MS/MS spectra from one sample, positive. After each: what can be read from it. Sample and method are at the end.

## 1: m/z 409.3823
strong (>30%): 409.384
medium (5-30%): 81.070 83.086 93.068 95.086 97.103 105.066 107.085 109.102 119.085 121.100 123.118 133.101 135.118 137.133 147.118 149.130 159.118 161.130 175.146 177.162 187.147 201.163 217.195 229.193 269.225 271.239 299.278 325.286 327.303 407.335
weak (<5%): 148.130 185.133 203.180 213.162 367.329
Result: Tentative composition C30H49+. A better scan would help confirm this. RT = 8.4 min

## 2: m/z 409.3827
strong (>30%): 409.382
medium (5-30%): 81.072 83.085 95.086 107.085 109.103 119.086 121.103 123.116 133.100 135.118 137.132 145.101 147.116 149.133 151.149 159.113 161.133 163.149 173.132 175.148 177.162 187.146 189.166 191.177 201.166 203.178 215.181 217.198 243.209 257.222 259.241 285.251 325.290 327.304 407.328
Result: Tentative composition C30H49+. A better scan would help confirm this. RT = 8.4 min

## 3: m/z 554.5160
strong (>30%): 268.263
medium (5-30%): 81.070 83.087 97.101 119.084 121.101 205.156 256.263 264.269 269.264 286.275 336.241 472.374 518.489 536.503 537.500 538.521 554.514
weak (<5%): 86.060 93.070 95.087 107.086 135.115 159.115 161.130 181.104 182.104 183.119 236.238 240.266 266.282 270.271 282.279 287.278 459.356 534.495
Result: Tentatively the lipid Cer 34:0;O4 (C34H69NO5, [M+H-H2O]+). Confidence 0.63. RT = 8.4 min.
Peak formulas, by exact mass: 554.514 C34H68NO4+ precursor; 536.503 C34H66NO3+ (H2O lost); 286.275 C17H36NO2+; 282.279 C18H36NO+; 268.263 C17H34NO+; 264.269 C18H34N+; 256.263 C16H34NO+; 121.101 C9H13+; 107.086 C8H11+; 97.101 C7H13+; 93.070 C7H9+; 81.070 C6H9+

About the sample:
Organism or sample type: Homo sapiens
Instrument: maXis
This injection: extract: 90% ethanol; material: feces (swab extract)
Project: AMG 500 09202016
